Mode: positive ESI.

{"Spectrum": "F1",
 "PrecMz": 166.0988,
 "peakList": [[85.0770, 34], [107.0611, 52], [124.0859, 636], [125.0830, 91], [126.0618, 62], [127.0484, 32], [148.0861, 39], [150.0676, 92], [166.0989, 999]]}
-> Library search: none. Formula: undetermined. RT 621 s.

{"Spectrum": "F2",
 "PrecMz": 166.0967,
 "peakList": [[83.0610, 114, "C4H7N2+ (C4H5NO lost)"], [84.0419, 35], [98.0579, 40], [123.0657, 35], [123.0900, 40], [124.0860, 964, "C6H10N3+ (C2H2O lost)"], [125.0812, 110], [126.0669, 66, "C5H8N3O+ (C3H4 lost)"], [148.0838, 110], [148.0963, 102], [166.0979, 999, "C8H12N3O+ (precursor)"]]}
-> Ion C8H12N3O+, likely [M+H]+ of C8H11N3O; structure open. This scan alone may not settle the call. Estimated probability 0.89. RT 609 s.

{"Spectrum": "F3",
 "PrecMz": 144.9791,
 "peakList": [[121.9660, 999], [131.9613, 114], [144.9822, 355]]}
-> Reads as inorganic or metal-containing ion. This scan alone may not settle the call. Estimated probability 0.54. RT 625 s.

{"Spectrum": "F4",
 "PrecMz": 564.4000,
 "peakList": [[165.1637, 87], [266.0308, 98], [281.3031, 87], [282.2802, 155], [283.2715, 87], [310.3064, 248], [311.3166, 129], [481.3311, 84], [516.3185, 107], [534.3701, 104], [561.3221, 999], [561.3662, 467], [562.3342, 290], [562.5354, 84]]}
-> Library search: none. Formula: undetermined. Small ions: 165.1637 C12H21+. RT 602 s.

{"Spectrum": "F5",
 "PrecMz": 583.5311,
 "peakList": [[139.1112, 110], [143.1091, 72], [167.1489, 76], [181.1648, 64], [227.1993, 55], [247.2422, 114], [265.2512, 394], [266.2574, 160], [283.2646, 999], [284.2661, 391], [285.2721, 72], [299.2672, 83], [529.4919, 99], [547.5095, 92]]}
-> The ion is C36H71O5+. This scan alone may not settle the call. RT 573 s.

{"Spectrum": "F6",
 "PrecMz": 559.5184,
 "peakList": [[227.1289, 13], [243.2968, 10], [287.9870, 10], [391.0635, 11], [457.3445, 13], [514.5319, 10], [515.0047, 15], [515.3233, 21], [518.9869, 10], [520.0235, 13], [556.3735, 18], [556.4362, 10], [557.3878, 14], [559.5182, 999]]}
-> The ion is C34H68N2NaO2+. This ion alone may not settle the call. RT 626 s.

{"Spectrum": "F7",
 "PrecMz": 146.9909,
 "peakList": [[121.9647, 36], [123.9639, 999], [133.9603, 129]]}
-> Reads as inorganic or metal-containing ion. Estimated probability 0.80. RT 618 s.

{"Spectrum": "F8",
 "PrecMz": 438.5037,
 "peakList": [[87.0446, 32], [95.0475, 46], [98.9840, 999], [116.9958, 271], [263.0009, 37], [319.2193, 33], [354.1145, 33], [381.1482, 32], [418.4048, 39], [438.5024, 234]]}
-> Reads as inorganic or metal-containing ion. Estimated probability 0.80. RT 588 s.

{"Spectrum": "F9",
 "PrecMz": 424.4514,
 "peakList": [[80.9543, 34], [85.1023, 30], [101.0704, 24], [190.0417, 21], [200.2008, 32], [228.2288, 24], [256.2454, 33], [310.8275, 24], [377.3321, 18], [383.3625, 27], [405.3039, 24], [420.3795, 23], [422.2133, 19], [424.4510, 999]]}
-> Ion formula probably C28H58NO+. This scan alone may not settle the call. RT 597 s.

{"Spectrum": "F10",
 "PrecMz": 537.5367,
 "peakList": [[281.2946, 141, "C18H37N2+"], [282.2783, 999, "C18H36NO+"], [283.2829, 194], [299.3058, 207, "C18H39N2O+"], [537.5358, 525, "C34H69N2O2+ (precursor)"]]}
-> [M+H]+ of C34H68N2O2; a weak lead is N-[2-(hexadecanoylamino)ethyl]hexadecanamide, CCCCCCCCCCCCCCCC(=O)NCCNC(=O)CCCCCCCCCCCCCCC or something close to it. Estimated probability 0.68. RT 628 s.
Ranked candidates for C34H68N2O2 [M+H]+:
- N-[2-(hexadecanoylamino)ethyl]hexadecanamide, CCCCCCCCCCCCCCCC(=O)NCCNC(=O)CCCCCCCCCCCCCCC: 0.68
- not listed: 0.32

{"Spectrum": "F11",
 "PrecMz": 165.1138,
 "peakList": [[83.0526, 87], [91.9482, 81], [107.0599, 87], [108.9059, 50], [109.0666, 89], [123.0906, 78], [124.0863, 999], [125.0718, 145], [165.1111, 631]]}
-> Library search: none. Ranked ion formulas (unconfirmed): C8H13N4+ 0.60. Under C8H13N4+: peaks explained: 124.0863 C6H10N3+, 123.0906 C7H11N2+, 107.0599 C6H7N2+. RT 581 s.

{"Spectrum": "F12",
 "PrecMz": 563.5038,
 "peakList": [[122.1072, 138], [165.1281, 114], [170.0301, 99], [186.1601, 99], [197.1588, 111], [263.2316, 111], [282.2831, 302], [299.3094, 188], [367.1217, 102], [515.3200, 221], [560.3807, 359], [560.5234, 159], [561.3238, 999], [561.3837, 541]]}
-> Ion formula probably C36H67O4+. This scan alone may not settle the call. Much of the strong signal is not assigned to this ion. RT 617 s.

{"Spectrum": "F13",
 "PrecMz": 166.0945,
 "peakList": [[83.0610, 42, "C4H7N2+ (C4H5NO lost)"], [120.0793, 34], [124.0863, 999, "C6H10N3+ (C2H2O lost)"], [125.0720, 40], [126.0673, 36], [138.0953, 51], [148.0854, 46], [166.0975, 895, "C8H12N3O+ (precursor)"]]}
-> Ion C8H12N3O+, likely [M+H]+ of C8H11N3O; structure open. Estimated probability 0.89. RT 563 s.
Ranked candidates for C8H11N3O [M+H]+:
- CC(=O)Nc1ccc(C)c(N)n1 (in silico): 0.08
- CC(=O)Nc1cc(C)cc(N)n1 (in silico): 0.04
- CC(=O)Nc1nc(N)ccc1C (in silico): 0.03
- not listed: 0.85

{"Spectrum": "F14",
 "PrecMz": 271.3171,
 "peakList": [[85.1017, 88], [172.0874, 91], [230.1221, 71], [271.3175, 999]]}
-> Ion formula probably C18H40N+. The selected precursor is its M+1 isotope peak. RT 589 s.

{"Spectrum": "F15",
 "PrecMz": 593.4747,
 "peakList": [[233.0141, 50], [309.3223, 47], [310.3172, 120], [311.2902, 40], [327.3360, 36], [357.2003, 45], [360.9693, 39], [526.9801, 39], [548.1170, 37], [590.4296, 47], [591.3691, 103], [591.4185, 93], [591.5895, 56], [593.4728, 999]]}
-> Ion formula probably C36H65O6+. This scan alone may not settle the call. RT 613 s.

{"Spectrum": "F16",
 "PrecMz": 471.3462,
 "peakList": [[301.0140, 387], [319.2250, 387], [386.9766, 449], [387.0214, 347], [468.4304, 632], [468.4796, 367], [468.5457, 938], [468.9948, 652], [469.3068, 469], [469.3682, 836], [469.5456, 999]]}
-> Ion formula probably C30H47O4+. This scan alone may not settle the call. RT 619 s.

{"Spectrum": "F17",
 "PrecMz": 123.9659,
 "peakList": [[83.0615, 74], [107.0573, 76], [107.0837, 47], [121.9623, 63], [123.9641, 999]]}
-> Reads as inorganic or metal-containing ion. This scan alone may not settle the call. Estimated probability 0.71. RT 620 s.

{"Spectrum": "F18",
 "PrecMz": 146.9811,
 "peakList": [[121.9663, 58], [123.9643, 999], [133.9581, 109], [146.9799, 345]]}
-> Reads as inorganic or metal-containing ion. Estimated probability 0.80. RT 604 s.

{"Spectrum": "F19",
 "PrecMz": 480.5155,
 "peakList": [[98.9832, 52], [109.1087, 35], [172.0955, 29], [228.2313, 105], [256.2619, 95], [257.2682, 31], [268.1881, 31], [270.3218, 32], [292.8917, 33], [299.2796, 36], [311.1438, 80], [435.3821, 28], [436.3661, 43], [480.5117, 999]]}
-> Ion formula probably C32H66NO+. This scan alone may not settle the call. RT 568 s.

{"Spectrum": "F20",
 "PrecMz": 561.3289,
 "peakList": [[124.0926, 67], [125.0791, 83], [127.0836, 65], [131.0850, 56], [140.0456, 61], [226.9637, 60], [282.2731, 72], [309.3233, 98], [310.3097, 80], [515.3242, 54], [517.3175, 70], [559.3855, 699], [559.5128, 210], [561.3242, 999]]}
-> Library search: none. Formula: undetermined. Small ions: 131.0850 C10H11+. RT 577 s.

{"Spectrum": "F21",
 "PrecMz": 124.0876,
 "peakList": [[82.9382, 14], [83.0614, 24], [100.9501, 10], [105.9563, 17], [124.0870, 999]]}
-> Ion formula probably C6H10N3+. This scan alone may not settle the call. RT 627 s.

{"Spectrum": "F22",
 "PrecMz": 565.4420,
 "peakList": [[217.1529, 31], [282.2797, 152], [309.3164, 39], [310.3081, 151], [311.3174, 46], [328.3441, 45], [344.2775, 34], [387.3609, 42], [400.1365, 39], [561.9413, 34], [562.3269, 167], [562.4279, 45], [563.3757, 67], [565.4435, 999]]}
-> Ion formula probably C32H62NaO6+. This ion alone may not settle the call. RT 582 s.

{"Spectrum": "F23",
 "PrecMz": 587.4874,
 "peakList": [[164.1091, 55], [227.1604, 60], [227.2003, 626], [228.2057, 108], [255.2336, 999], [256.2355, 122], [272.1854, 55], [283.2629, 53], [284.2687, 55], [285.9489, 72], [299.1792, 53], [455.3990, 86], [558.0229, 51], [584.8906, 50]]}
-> Ion formula probably C34H67O7+. This scan alone may not settle the call. RT 578 s.

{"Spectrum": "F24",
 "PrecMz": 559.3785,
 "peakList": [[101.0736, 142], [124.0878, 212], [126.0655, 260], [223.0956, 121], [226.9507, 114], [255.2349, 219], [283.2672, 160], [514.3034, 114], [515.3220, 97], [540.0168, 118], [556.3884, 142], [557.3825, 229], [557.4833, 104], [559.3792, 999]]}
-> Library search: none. Formula: undetermined. Small ions: 126.0655 C5H8N3O+. RT 588 s.

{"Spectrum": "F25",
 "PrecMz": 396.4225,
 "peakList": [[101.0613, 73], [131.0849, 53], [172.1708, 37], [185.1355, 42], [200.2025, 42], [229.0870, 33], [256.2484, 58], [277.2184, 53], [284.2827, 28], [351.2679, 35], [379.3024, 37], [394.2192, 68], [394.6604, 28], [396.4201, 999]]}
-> Ion formula probably C26H54NO+. This scan alone may not settle the call. RT 561 s.

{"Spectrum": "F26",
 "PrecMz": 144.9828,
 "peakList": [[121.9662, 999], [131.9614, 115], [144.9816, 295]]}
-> Reads as inorganic or metal-containing ion. Estimated probability 0.80. RT 598 s.

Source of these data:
Source: Homo sapiens
Instrument: maXis impact HD
Extract: 90% ethanol-water
Material: stool (fecal swab)
Method: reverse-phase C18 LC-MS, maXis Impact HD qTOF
Dataset: American Gut Phase 1 - Metabolomics
Keywords: human, stool, fecal, metabolome
